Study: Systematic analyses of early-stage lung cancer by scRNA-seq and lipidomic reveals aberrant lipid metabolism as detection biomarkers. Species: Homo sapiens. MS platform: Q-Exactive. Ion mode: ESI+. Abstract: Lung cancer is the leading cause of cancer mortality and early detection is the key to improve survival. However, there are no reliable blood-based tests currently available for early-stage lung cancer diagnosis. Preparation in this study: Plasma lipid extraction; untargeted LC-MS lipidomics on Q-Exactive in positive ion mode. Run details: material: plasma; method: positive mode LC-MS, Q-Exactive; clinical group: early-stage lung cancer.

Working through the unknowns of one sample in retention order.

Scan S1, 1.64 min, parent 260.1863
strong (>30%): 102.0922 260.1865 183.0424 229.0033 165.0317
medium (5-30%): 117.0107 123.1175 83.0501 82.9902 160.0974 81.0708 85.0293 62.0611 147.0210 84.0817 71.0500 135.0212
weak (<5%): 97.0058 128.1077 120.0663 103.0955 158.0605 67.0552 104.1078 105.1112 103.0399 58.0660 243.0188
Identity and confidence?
Ion formula probably C13H26NO4+.

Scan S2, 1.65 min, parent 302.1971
strong (>30%): 102.0922 [C5H12NO+] 302.1973 [precursor]
medium (5-30%): 123.1175 [C9H15+ loss of C6H13NO5] 123.0659 [C4H11O4+ loss of C11H17NO] 105.0554 [C4H9O3+ loss of C11H19NO2] 87.0449 [C4H7O2+] 81.0708 [C6H9+] 62.0610 [C2H8NO+] 69.0345 [C4H5O+] 84.0818 [C5H10N+]
weak (<5%): 59.0614 70.0661 [C4H8N+] 85.0292 [C4H5O2+] 255.1135 128.1075 [C7H14NO+ loss of C8H14O4] 256.0941 103.0954 256.1218 102.1285 241.0067 202.1080 88.1130 95.0861 241.0981 85.0655 145.0504 67.0552 127.0396
Annotation?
[M+H]+ of C15H27NO5; best candidate, uncertain: CC1(C)CC(OC(=O)CCC(=O)O)CC(C)(C)N1CCO.
Chance of each structure for C15H27NO5 [M+H]+: CC1(C)CC(OC(=O)CCC(=O)O)CC(C)(C)N1CCO 0.59 | CC1(C)CC(O)CC(C)(C)N1CCOC(=O)CCC(=O)O 0.05 | CCON1C(C)(C)CC(OC(=O)CCC(=O)O)CC1(C)C 0.04 | CC(O)N1C(C)(C)CC(OC(=O)CCC(=O)O)CC1(C)C 0.03 | not listed 0.29

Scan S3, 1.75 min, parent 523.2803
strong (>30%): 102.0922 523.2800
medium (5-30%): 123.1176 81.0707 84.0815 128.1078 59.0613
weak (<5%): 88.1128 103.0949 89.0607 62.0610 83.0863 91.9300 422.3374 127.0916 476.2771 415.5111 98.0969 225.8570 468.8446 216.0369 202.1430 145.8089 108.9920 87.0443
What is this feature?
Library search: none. Formula: undetermined. Low-mass fragments fit 123.1176 C9H15+, 84.0815 C5H10N+, 81.0707 C6H9+, 59.0613 C2H7N2+.

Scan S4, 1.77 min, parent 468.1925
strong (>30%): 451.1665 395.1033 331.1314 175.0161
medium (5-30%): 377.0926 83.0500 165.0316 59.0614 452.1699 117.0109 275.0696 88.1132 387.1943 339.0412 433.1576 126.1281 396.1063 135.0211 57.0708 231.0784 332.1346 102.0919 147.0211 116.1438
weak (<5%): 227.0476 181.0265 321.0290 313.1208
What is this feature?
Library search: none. Formula candidates: C20H30N5O6S+ (score 0.25, explains 92%). Neutral losses: NH3 to 451.1665, H2O + NH3 to 433.1576. Low-mass fragments fit 126.1281 C8H16N+, 116.1438 C7H18N+, 88.1132 C5H14N+, 59.0614 C2H7N2+, 57.0708 C4H9+.

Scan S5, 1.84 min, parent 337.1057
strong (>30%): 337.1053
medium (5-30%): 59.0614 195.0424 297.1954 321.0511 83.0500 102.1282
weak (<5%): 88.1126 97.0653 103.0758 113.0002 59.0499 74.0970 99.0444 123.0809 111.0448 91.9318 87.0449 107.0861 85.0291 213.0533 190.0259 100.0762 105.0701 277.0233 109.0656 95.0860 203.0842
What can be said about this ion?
Ion formula probably C15H22KO6+. This ion alone may not settle the call.

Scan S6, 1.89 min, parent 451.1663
strong (>30%): 451.1660 [precursor] 331.1316 175.0161 [C6H8O4P+] 395.1033 [C15H25O8P2+ loss of C4H8] 59.0614 83.0501 [C5H7O+] 165.0317 [C5H10O4P+]
medium (5-30%): 117.0106 377.0924 [C15H23O7P2+ loss of C4H10O] 433.1553 [C19H31O7P2+ loss of H2O] 387.1948 275.0684 147.0212 [C5H8O3P+] 332.1360 261.0872 57.0709 [C4H9+] 231.0785 [C10H16O4P+] 181.0264 [C5H10O5P+] 135.0212 [C4H8O3P+] 396.1067 321.0301 [C11H15O7P2+ loss of C8H18O] 227.0476 [C10H12O4P+] 339.0405 [C11H17O8P2+ loss of C8H16] 229.0617 71.0501 [C4H7O+] 313.1209 [C15H22O5P+ loss of C4H11O3P] 101.0606 [C5H9O2+]
weak (<5%): 82.9900 [H4O3P+]
Which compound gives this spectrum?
Ion formula probably C19H33O8P2+.

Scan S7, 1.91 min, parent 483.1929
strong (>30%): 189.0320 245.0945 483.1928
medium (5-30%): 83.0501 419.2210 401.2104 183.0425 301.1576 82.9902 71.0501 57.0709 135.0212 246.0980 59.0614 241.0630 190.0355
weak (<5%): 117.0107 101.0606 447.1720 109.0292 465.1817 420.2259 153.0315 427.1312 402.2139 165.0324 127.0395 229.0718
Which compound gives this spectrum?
Likely metal adduct ion.

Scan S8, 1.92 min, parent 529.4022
strong (>30%): 529.4023 [precursor] 59.0614 [C2H7N2+]
medium (5-30%): 487.3551 [C29H47N2O4+ loss of C3H6] 112.1128 [C7H14N+] 70.0661 [C4H8N+] 71.0865 [C5H11+] 358.2751 [C23H36NO2+ loss of C9H17NO2] 57.0709 [C4H9+] 85.1021 [C6H13+] 413.3179 [C26H41N2O2+ loss of C6H12O2] 102.0922 [C5H12NO+] 88.1130 [C5H14N+] 488.3603 111.0448 [C6H7O2+]
weak (<5%): 101.0606 [C5H9O2+] 376.2871 [C23H38NO3+ loss of C9H15NO] 129.0555 [C6H9O3+] 102.1284 [C6H16N+] 88.0765 [C4H10NO+] 147.0655 [C6H11O4+] 311.2591 [C19H35O3+] 100.0762 [C5H10NO+] 85.0294 [C4H5O2+] 142.0871 [C7H12NO2+] 86.0609 [C4H8NO+] 91.9306 340.2637 83.0498 [C5H7O+]
Identity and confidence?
Ion C32H53N2O4+, likely [M]+ of C32H53N2O4; structure open. Likely class: Steroids and steroid derivatives.
Chance of each structure: Rocuronium, C=CC[N+]1(C2CC3C4CCC5CC(O)C(N6CCOCC6)CC5(C)C4CCC3(C)C2OC(C)=O)CCCC1 as [M]+ 0.30 | C=CC[N+]1(C2CC3C4CCC5CC(OC(C)=O)C(N6CCOCC6)CC5(C)C4CCC3(C)C2O)CCCC1 as [M]+ 0.27 | C=CC[N+]1(C2(N3CCOCC3)CC3(C)C(CCC4C3CCC3(C)C(OC(C)=O)CCC43)CC2O)CCCC1 as [M]+ 0.05 | C=CCC1CCCN1C1CC2C3CCC4CC(O)C(N5CCOCC5)CC4(C)C3CCC2(C)C1OC(C)=O as [M+H]+ 0.04 | not listed 0.34

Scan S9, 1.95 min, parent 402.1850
strong (>30%): 119.0498 [C8H7O+] 59.0614 [C2H7N2+] 402.1836 [precursor]
medium (5-30%): 129.0190 [C5H5O4+] 88.1130 [C5H14N+] 102.1286 [C6H16N+] 120.0532 326.0685 157.0140 261.1038 [C14H14FN2O2+ loss of C7H11NO2] 185.0816 [C9H13O4+]
weak (<5%): 103.0399 [C4H7O3+] 69.0344 [C4H5O+] 358.1943 [C20H25FN3O2+ loss of CO2] 110.0971 [C7H12N+] 139.0034 111.0449 113.0605 109.0457 345.1109 91.0549 382.1785 129.0552 83.0501 370.0747 95.0500 373.0923 265.1073
What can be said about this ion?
[M+H]+ of C21H24FN3O4; probably moxifloxacin, COc1c(N2CC3CCCNC3C2)c(F)cc2c(=O)c(C(=O)O)cn(C3CC3)c12 or a near isomer. Likely class: Quinolines and derivatives. This scan alone may not settle the call.
Chance of each structure for C21H24FN3O4 [M+H]+: moxifloxacin, COc1c(N2CC3CCCNC3C2)c(F)cc2c(=O)c(C(=O)O)cn(C3CC3)c12 0.36 | COc1cc2c(=O)c(C(=O)O)cn(C3CC3)c2c(F)c1N1CC2CCCNC2C1 0.04 | not listed 0.60

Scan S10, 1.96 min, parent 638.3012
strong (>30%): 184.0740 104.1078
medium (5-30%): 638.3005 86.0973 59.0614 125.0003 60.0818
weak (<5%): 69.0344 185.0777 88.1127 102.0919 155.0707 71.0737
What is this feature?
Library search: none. Formula: undetermined. Low-mass fragments fit 104.1078 C5H14NO+, 86.0973 C5H12N+, 60.0818 C3H10N+, 59.0614 C2H7N2+.

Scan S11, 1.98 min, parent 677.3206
strong (>30%): 373.1769 462.2039 [C26H28N3O5+] 494.2309 [C27H32N3O6+ loss of C9H13NO3]
medium (5-30%): 59.0614 [C2H7N2+] 374.1814 581.2418 [C33H33N4O6+ loss of C3H12O3] 525.2490 [C30H37O8+ loss of C6H8N4O] 358.1532 [C16H24NO8+] 613.2673 [C34H37N4O7+ loss of C2H8O2] 297.1247 [C17H17N2O3+] 344.1768 [C22H22N3O+] 463.2078 526.2553 359.1600 [C14H23N4O7+] 295.1087 [C17H15N2O3+] 583.2533 299.1401 [C17H19N2O3+] 495.2318 194.0816 [C10H12NO3+] 301.1561 [C17H21N2O3+] 210.1126 91.9320
weak (<5%): 253.0958 [C10H13N4O4+] 152.0710 582.2427 184.0740 614.2701 103.0400
Best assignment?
Ion formula probably C36H45N4O9+.

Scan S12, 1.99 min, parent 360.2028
strong (>30%): 160.0975 [C7H14NO3+] 59.0614 360.2038 [precursor] 123.1175 [C9H15+]
medium (5-30%): 84.0817 [C5H10N+] 103.0398 [C4H7O3+] 88.1130 [C5H14N+] 329.1500 81.0709 [C6H9+] 297.1243 85.0293 [C4H5O2+] 126.1286 [C8H16N+] 255.1139 95.0864 [C7H11+] 91.9304 210.1134 [C11H16NO3+ loss of C6H14O4] 161.1006 301.1197
weak (<5%): 152.0715 [C8H10NO2+] 97.0656 [C6H9O+] 74.0973 [C4H12N+] 202.1091 [C9H16NO4+ loss of C8H14O3] 145.0501 [C6H9O4+] 60.0646 99.0449 [C5H7O2+] 121.1020 314.1269 102.1286
What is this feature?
Ion formula probably C17H30NO7+. The call may need more than this one scan.

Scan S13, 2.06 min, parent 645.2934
strong (>30%): 581.2418 [C33H33N4O6+ loss of C2H8O2] 297.1244 [C17H17N2O3+] 295.1089 [C17H15N2O3+] 494.2303 [C27H32N3O6+ loss of C8H9NO2] 253.0981 [C15H13N2O2+] 462.2041 [C26H28N3O5+ loss of C9H13NO3]
medium (5-30%): 184.0745 613.2698 [C34H37N4O7+ loss of CH4O] 59.0614 [C2H7N2+] 344.1780 [C22H22N3O+] 582.2494 463.2100 [C23H31N2O8+ loss of C12H10N2] 301.1553 [C17H21N2O3+] 495.2327 91.9313 104.1075 [C5H14NO+] 86.0971 [C5H12N+] 225.1034 [C14H13N2O+] 537.2530 522.2251 [C28H32N3O7+ loss of C7H9NO] 402.1800
weak (<5%): 210.1130 [C11H16NO3+] 614.2698 464.2242 299.1408 296.1136 285.1255 241.1329
What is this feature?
Ion C35H41N4O8+, likely [M+H]+ of C35H40N4O8; structure open.
Chance of each structure for C35H40N4O8 [M+H]+: C=CC1=C(C)C(=C(OC)c2[nH]c(C(OC)c3[nH]c(C=C4NC(=O)C(C)=C4C=C)c(C)c3CCC(=O)O)c(CCC(=O)O)c2C)NC1=O 0.19 | not listed 0.81

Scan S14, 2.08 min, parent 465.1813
strong (>30%): 331.1316 465.1820 [precursor] 175.0160 [C6H8O4P+] 83.0500 [C5H7O+] 433.1554 [C19H31O7P2+ loss of CH4O] 117.0106 377.0926 [C15H23O7P2+ loss of C5H12O] 409.1187 [C16H27O8P2+ loss of C4H8] 387.1943 88.1129
medium (5-30%): 181.0266 [C5H10O5P+] 165.0317 [C5H10O4P+] 147.0211 [C5H8O3P+] 189.0319 [C7H10O4P+] 275.0686 321.0298 [C11H15O7P2+ loss of C9H20O] 227.0474 [C10H12O4P+] 57.0709 [C4H9+] 313.1208 [C15H22O5P+ loss of C5H13O3P] 71.0501 [C4H7O+] 231.0789 [C10H16O4P+] 332.1350 89.1161 369.1841 [C19H30O5P+ loss of CH5O3P] 147.1175 [C11H15+] 245.0945 [C11H18O4P+] 97.0057 [CH6O3P+] 434.1592
Identity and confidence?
Ion formula probably C20H35O8P2+. This ion alone may not settle the call.

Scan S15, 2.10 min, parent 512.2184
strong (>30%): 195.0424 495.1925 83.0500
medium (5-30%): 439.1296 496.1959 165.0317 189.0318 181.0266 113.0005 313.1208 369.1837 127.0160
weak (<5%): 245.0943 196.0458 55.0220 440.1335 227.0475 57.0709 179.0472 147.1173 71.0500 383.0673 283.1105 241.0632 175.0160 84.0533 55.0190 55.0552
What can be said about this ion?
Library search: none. Formula candidates: C21H40NO9P2+ (score 0.53, explains 89%). Assuming C21H40NO9P2+: assigned ions: 495.1925 C21H37O9P2+, 439.1296 C17H29O9P2+, 369.1837 C19H30O5P+, 313.1208 C15H22O5P+, 245.0943 C11H18O4P+, 195.0424 C6H12O5P+, 189.0318 C7H10O4P+, 181.0266 C5H10O5P+, 165.0317 C5H10O4P+, 127.0160 C2H8O4P+, 113.0005 CH6O4P+, 83.0500 C5H7O+. Neutral losses: NH3 to 495.1925.

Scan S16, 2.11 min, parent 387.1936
strong (>30%): 331.1317 [C17H19N2O5+ loss of C4H8] 175.0161 387.1945 [precursor]
medium (5-30%): 83.0501 [C5H7O+] 275.0688 [C13H11N2O5+ loss of C8H16] 332.1354 71.0501 [C4H7O+] 231.0790 [C12H11N2O3+ loss of C9H16O2] 57.0709 [C4H9+] 101.0606 [C5H9O2+]
weak (<5%): 227.0476 [C12H7N2O3+ loss of C9H20O2] 176.0195 147.1173 181.0269 119.0496 55.0551 91.9311
Which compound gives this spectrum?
Ion formula probably C21H27N2O5+.

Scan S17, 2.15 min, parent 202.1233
strong (>30%): 202.1233 [precursor] 174.0920 [C11H12NO+ loss of C2H4]
weak (<5%): 175.0954 173.0841 145.0891 102.0922 91.9335
Which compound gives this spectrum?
[M+H]+ of C13H15NO; best candidate, uncertain: 6-ethoxy-2,4-dimethylquinoline, CCOc1ccc2nc(C)cc(C)c2c1. Likely class: Quinolines and derivatives.
Chance of each structure for C13H15NO [M+H]+: 6-ethoxy-2,4-dimethylquinoline, CCOc1ccc2nc(C)cc(C)c2c1 0.67 | not listed 0.33

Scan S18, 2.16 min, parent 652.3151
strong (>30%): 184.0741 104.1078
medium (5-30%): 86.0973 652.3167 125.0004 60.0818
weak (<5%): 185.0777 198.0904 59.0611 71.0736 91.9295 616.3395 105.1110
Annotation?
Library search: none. Formula: undetermined. Low-mass fragments fit 104.1078 C5H14NO+, 86.0973 C5H12N+, 60.0818 C3H10N+.

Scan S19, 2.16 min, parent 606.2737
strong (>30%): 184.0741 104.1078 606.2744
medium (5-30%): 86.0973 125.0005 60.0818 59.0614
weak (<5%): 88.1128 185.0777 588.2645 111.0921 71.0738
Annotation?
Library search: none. Formula: undetermined. Low-mass fragments fit 104.1078 C5H14NO+, 86.0973 C5H12N+, 60.0818 C3H10N+, 59.0614 C2H7N2+.
